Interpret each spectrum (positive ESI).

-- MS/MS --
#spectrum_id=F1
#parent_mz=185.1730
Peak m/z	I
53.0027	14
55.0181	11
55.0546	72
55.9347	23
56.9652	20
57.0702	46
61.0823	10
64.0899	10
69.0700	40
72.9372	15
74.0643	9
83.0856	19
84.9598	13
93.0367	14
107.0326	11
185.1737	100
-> Ion formula probably C11H22NO+. The selected precursor is its M+1 isotope peak. (p = 0.82). Retention 4.4 min.

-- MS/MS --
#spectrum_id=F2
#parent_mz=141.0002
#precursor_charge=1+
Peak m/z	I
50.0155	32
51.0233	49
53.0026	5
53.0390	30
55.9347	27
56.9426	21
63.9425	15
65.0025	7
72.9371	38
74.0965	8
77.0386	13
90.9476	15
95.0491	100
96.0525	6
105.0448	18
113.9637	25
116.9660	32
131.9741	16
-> The ion is C6H5O2S+. Much of the strong signal is not assigned to this ion. Retention 4.4 min.

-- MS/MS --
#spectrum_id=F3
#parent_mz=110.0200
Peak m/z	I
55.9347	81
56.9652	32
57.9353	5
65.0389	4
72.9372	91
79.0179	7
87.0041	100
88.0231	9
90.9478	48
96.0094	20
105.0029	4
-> Likely inorganic or metal-containing ion. (p = 0.80). Retention 4.4 min.

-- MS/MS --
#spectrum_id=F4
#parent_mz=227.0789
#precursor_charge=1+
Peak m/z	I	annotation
50.0155	15	C4H2+•
51.0233	34	C4H3+
53.0389	19	C4H5+
56.9651	20
71.0492	6	C4H7O+
90.9768	15
95.0492	62	C6H7O+
96.0056	21	C2H3NNaO2+
105.0448	8	C6H5N2+
114.0912	20
141.0004	42
158.0272	6
170.0270	38
172.0421	8
182.0580	6	C10H9NNaO+
210.0520	17	C11H9NNaO2+
218.0526	7
227.0788	100	C11H12N2NaO2+ (precursor)
-> [M+Na]+ of C11H12N2O2, probably Tryptophan, NC(Cc1c[nH]c2ccccc12)C(=O)O. Class: Indoles and derivatives. (p = 0.83). Retention 4.5 min.
Possible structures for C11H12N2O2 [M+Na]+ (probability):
Tryptophan, NC(Cc1c[nH]c2ccccc12)C(=O)O (0.83)
Isotryptophan, NC(Cc1cc2ccccc2[nH]1)C(=O)O (0.03)
none of these (0.14)

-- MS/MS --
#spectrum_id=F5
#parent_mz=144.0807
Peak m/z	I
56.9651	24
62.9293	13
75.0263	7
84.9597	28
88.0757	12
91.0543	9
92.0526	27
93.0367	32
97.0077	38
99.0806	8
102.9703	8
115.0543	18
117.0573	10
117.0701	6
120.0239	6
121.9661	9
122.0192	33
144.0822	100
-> Ion formula probably C10H10N+. A better scan would help confirm this. Much of the strong signal is not assigned to this ion. Retention 4.5 min.

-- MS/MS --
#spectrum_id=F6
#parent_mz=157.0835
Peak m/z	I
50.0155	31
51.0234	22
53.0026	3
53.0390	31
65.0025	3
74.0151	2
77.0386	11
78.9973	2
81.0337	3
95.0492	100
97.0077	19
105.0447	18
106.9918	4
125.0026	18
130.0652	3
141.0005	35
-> Ion formula probably C6H14NaO3+. This spectrum alone may not be enough to confirm it. Retention 4.5 min.

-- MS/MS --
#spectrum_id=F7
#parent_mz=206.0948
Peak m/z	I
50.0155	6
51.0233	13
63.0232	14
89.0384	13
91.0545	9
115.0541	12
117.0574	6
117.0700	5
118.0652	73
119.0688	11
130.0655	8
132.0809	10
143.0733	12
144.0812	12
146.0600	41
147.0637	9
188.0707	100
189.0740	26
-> Low-mass fragments fit 144.0812 C10H10N+, 132.0809 C9H10N+, 130.0655 C9H8N+, 118.0652 C8H8N+, 117.0700 C9H9+, 115.0541 C9H7+, 91.0545 C7H7+, 89.0384 C7H5+, 63.0232 C5H3+, 51.0233 C4H3+. Retention 4.5 min.

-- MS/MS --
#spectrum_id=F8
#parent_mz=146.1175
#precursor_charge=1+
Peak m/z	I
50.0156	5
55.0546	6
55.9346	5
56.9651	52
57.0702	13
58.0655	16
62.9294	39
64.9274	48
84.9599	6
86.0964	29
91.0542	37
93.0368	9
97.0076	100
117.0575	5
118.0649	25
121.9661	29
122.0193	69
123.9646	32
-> Ion formula probably C7H16NO2+. Much of the strong signal is not assigned to this ion. Retention 4.4 min.

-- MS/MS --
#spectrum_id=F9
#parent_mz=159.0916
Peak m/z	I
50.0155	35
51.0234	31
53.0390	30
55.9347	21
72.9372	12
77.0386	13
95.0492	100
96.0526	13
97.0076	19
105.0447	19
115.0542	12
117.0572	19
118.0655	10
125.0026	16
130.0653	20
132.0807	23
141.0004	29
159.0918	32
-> The ion is C10H11N2+. This ion alone may not settle the call. Retention 4.5 min.

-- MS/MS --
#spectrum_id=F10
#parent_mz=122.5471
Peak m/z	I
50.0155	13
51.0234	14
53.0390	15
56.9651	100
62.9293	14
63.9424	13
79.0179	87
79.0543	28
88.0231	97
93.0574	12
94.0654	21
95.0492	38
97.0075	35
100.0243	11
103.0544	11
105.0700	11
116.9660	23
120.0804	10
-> No confident match or formula. Retention 4.4 min.

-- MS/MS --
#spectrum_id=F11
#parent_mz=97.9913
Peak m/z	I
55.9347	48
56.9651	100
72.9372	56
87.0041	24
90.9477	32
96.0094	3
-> Likely inorganic or metal-containing ion. (p = 0.80). Retention 4.4 min.

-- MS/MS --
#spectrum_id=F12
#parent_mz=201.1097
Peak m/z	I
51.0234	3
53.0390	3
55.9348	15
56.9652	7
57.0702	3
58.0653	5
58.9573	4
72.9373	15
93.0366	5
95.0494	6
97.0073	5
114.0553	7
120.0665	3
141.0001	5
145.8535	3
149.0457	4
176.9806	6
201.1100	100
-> Likely inorganic or metal-containing ion. A better scan would help confirm this. (p = 0.78). Retention 4.4 min.

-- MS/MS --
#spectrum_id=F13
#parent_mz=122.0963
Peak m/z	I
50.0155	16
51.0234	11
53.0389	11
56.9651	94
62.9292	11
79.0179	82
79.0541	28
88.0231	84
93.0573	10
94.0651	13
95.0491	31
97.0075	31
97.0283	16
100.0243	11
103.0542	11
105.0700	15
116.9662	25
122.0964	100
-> Ion formula probably C8H12N+. A better scan would help confirm this. Much of the strong signal is not assigned to this ion. Retention 4.4 min.

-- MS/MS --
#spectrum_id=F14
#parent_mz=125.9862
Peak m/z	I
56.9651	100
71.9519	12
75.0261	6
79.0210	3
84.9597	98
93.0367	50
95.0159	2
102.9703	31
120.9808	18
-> Likely inorganic or metal-containing ion. (p = 0.80). Retention 4.4 min.

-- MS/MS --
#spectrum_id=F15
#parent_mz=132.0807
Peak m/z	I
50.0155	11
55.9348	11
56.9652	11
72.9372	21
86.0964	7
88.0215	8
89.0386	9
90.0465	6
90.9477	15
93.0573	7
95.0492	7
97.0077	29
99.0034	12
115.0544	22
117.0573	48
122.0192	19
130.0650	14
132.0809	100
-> The ion is C9H10N+. Retention 4.5 min.

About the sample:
Source: Homo sapiens
Instrument: Q Exactive
Clinical group: first episode psychosis
Material: plasma
Study: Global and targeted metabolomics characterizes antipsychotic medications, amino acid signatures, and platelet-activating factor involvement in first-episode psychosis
